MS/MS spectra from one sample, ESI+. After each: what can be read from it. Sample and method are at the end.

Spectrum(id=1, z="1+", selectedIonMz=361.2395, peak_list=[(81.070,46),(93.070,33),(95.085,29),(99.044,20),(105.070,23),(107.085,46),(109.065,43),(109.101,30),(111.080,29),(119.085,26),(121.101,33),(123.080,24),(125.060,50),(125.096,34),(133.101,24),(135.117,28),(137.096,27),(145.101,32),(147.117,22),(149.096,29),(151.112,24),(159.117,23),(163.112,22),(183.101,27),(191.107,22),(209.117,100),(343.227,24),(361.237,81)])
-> Fragments with one fitting formula: 159.117 C12H15+, 151.112 C10H15O+, 149.096 C10H13O+, 147.117 C11H15+, 145.101 C11H13+, 137.096 C9H13O+, 135.117 C10H15+, 133.101 C10H13+, 125.096 C8H13O+, 125.060 C7H9O2+, 123.080 C8H11O+, 121.101 C9H13+, 119.085 C9H11+, 111.080 C7H11O+, 109.101 C8H13+, 109.065 C7H9O+, 107.085 C8H11+, 105.070 C8H9+, 99.044 C5H7O2+, 95.085 C7H11+, 93.070 C7H9+, 81.070 C6H9+. Tentative formulas, best first: C19H37O4S+ 0.15. Retention time: 261 s.

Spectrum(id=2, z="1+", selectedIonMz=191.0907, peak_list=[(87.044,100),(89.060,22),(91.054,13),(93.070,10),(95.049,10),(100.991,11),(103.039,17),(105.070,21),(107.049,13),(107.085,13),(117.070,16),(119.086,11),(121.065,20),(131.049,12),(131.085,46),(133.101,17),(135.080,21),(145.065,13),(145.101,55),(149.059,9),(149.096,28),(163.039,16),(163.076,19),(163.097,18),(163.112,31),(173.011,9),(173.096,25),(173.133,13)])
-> Neutral losses: CO to 163.097. Fragments with one fitting formula: 163.097 C7H15O4+, 145.101 C11H13+, 119.086 C9H11+, 117.070 C9H9+, 107.085 C8H11+, 105.070 C8H9+, 103.039 C4H7O3+, 93.070 C7H9+, 89.060 C4H9O2+, 87.044 C4H7O2+. Commonly read as 89.060 (polyethylene glycol unit), though other structures fit. Retention time: 36 s.

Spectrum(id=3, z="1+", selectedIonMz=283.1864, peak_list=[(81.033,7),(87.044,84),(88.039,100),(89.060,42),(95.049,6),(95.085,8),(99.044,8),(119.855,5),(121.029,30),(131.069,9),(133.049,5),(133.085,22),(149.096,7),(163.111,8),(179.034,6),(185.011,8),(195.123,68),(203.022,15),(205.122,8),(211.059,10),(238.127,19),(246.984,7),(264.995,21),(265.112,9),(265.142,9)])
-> Ion C11H27N2O6+, likely [M+NH4]+ of C11H23NO6; structure open. A better scan would help confirm this. Retention time: 47 s.
Annotated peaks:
m/z 81.033 C5H5O+
m/z 87.044 C4H7O2+
m/z 88.039 C3H6NO2+
m/z 89.060 C4H9O2+
m/z 95.049 C6H7O+
m/z 95.085 C7H11+
m/z 99.044 C5H7O2+
m/z 121.029 C7H5O2+
m/z 131.069 C6H11O3+
m/z 133.049 C5H9O4+
m/z 133.085 C6H13O3+
m/z 149.096 C10H13O+
m/z 195.123 C8H19O5+ loss of C3H8N2O
m/z 238.127 C9H20NO6+ loss of C2H7N

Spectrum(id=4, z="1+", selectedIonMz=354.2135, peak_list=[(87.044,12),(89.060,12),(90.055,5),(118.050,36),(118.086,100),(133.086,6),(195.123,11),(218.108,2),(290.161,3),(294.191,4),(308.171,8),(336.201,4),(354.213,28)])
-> Tentative formulas, best first: C15H32NO8+ 0.69. Assuming C15H32NO8+: fragment formulas: 308.171 C13H26NO7+, 195.123 C8H19O5+, 133.086 C6H13O3+, 89.060 C4H9O2+, 87.044 C4H7O2+. Retention time: 31 s.

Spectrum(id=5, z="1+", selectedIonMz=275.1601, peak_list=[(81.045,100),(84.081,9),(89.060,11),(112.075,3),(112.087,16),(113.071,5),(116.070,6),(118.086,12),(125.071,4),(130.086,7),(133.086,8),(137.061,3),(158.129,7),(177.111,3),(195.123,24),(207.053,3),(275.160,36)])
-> Ion C12H23N2O5+, likely [M+H]+ of C12H22N2O5; structure open. A better scan would help confirm this. Retention time: 32 s.
Candidates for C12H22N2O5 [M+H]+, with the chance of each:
2-(6-aminohexanoylamino)hexanedioic acid, NCCCCCC(=O)NC(CCCC(=O)O)C(=O)O 0.09
CC(=O)NCCCCNC(CCCC(=O)O)C(=O)O 0.09
not listed 0.82
Annotated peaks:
m/z 81.045 C4H5N2+
m/z 84.081 C5H10N+
m/z 89.060 C4H9O2+
m/z 113.071 C5H9N2O+
m/z 116.070 C5H10NO2+
m/z 118.086 C5H12NO2+
m/z 125.071 C6H9N2O+
m/z 130.086 C6H12NO2+
m/z 133.086 C6H13O3+
m/z 195.123 C8H19O5+ loss of C4H4N2
m/z 275.160 C12H23N2O5+ (precursor)

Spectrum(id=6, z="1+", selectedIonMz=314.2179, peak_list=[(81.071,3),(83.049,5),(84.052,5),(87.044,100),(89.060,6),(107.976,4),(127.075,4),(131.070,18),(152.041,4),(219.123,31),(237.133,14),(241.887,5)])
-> Fragments with one fitting formula: 89.060 C4H9O2+, 87.044 C4H7O2+, 83.049 C5H7O+. Retention time: 76 s.

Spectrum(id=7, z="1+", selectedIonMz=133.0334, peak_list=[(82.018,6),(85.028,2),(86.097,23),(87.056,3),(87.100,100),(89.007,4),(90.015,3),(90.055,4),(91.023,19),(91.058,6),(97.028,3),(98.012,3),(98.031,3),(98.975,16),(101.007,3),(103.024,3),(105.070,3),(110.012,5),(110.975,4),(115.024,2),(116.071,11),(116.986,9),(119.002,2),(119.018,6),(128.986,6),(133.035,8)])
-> Neutral losses: C2H2O to 91.023. Retention time: 22 s.

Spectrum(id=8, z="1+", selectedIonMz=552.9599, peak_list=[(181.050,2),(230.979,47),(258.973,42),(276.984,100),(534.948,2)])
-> Reads as inorganic or metal-containing ion. Retention time: 181 s.

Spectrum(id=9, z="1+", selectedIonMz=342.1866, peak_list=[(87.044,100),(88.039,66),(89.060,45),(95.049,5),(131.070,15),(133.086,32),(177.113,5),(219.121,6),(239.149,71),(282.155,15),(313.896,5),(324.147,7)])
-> Ion formula probably C12H28N3O8+. Retention time: 120 s.
Annotated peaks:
m/z 87.044 C4H7O2+
m/z 88.039 C3H6NO2+
m/z 89.060 C4H9O2+
m/z 95.049 C6H7O+
m/z 131.070 C6H11O3+
m/z 133.086 C6H13O3+
m/z 177.113 C8H17O4+
m/z 239.149 C10H23O6+
m/z 282.155 C11H24NO7+ loss of CH4N2O

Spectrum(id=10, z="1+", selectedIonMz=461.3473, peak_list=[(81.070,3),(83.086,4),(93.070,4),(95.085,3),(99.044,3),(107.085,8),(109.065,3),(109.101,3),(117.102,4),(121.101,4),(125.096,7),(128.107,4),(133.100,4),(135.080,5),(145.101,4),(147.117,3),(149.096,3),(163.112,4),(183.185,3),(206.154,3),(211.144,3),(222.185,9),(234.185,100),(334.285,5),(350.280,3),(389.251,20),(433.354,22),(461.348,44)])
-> Neutral losses: CO to 433.354. Fragments with one fitting formula: 125.096 C8H13O+, 107.085 C8H11+. Retention time: 242 s.

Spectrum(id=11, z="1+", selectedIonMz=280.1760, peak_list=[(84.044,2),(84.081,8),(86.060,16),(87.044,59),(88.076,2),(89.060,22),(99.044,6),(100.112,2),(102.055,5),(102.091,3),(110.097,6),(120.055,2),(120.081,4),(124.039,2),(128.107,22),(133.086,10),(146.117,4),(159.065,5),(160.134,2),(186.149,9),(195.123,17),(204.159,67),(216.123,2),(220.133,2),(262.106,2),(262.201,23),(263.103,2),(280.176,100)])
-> Fragments with one fitting formula: 146.117 C7H16NO2+, 133.086 C6H13O3+, 128.107 C7H14NO+, 102.055 C4H8NO2+, 89.060 C4H9O2+, 87.044 C4H7O2+, 86.060 C4H8NO+, 84.081 C5H10N+. Commonly read as 133.086 (polyethylene glycol unit), 89.060 (polyethylene glycol unit), though other structures fit. Retention time: 31 s.

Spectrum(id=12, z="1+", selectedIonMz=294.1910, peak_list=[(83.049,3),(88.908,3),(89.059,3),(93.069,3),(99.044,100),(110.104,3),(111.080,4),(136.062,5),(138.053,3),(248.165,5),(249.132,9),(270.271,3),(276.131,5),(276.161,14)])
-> Ion formula probably C13H28NO6+. Retention time: 152 s.
Annotated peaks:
m/z 99.044 C5H7O2+
m/z 111.080 C7H11O+
m/z 249.132 C11H21O6+ loss of C2H7N

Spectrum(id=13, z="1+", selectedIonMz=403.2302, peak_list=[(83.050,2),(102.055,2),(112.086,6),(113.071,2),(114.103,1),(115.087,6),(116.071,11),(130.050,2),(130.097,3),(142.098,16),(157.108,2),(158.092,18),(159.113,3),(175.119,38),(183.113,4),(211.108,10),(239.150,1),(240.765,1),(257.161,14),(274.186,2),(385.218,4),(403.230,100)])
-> Ion C16H31N6O6+, likely [M+H]+ of C16H30N6O6; structure open. Retention time: 29 s.
Candidates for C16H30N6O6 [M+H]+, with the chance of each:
glutamylvalylarginine, CC(C)C(NC(=O)C(N)CCC(=O)O)C(=O)NC(CCCN=C(N)N)C(=O)O 0.28
not listed 0.72
Annotated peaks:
m/z 102.055 C4H8NO2+
m/z 112.086 C5H10N3+
m/z 113.071 C5H9N2O+
m/z 115.087 C5H11N2O+
m/z 116.071 C5H10NO2+
m/z 130.050 C5H8NO3+
m/z 130.097 C5H12N3O+
m/z 142.098 C6H12N3O+
m/z 157.108 C6H13N4O+
m/z 158.092 C6H12N3O2+
m/z 159.113 C7H15N2O2+
m/z 175.119 C6H15N4O2+
m/z 183.113 C9H15N2O2+
m/z 211.108 C10H15N2O3+
m/z 257.161 C11H21N4O3+
m/z 403.230 C16H31N6O6+ (precursor)

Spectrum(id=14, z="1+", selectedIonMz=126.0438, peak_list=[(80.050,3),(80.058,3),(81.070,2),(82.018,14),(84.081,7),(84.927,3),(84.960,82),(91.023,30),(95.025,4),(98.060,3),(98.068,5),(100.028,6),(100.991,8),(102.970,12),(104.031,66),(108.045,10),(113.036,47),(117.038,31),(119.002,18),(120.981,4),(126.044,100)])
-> Unknown. Retention time: 34 s.

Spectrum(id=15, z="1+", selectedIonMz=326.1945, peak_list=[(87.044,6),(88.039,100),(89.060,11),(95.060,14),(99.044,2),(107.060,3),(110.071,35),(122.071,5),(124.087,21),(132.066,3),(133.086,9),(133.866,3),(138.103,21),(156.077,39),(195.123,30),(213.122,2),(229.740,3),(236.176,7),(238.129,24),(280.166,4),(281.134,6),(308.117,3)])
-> Fragments with one fitting formula: 138.103 C7H12N3+, 133.086 C6H13O3+, 124.087 C6H10N3+, 110.071 C5H8N3+, 95.060 C5H7N2+, 89.060 C4H9O2+, 88.039 C3H6NO2+, 87.044 C4H7O2+. Commonly read as 110.071 (histidine immonium), though other structures fit. Retention time: 67 s.

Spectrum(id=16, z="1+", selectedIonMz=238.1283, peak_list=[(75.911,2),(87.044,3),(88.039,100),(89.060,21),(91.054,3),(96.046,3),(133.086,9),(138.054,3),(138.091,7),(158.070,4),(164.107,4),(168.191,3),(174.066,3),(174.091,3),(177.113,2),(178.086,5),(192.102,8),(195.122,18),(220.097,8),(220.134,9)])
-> [M+H]+ of C9H19NO6, probably 2-[2-[2-(2-hydroxyethoxy)ethoxy]ethoxy]ethyl carbamate, NC(=O)OCCOCCOCCOCCO. Retention time: 48 s.
Candidates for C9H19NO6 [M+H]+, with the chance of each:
2-[2-[2-(2-hydroxyethoxy)ethoxy]ethoxy]ethyl carbamate, NC(=O)OCCOCCOCCOCCO 0.72
not listed 0.28
Annotated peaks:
m/z 88.039 C3H6NO2+
m/z 89.060 C4H9O2+ (*CCOCCO)
m/z 133.086 C6H13O3+ (*CCOCCOCCO)
m/z 138.091 C8H12NO+
m/z 195.122 C8H19O5+ loss of HNCO

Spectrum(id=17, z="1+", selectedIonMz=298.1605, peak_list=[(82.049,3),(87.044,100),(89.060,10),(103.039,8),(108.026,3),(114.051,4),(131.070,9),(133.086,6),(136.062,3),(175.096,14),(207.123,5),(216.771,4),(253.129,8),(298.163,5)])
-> Fragments with one fitting formula: 133.086 C6H13O3+, 131.070 C6H11O3+, 103.039 C4H7O3+, 89.060 C4H9O2+, 87.044 C4H7O2+. Retention time: 65 s.

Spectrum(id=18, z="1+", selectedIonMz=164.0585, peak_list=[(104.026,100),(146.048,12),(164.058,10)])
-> Neutral losses: H2O to 146.048. Tentative formulas, best first: C5H11ClN3O+ 0.13. Retention time: 25 s.

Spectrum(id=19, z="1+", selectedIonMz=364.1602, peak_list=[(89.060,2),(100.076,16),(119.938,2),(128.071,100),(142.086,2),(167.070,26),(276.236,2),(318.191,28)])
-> Ion formula probably C15H26NO9+. A better scan would help confirm this. Retention time: 40 s.
Annotated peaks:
m/z 167.070 C9H11O3+

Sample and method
Source given for the study: Homo sapiens
Acquired on: Q Exactive
Study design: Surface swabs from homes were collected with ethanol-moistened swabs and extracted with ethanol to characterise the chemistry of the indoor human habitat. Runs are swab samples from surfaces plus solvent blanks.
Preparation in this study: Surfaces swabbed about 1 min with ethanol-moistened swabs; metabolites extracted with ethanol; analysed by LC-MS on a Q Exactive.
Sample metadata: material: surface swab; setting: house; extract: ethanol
Title: Homechem LCMS data
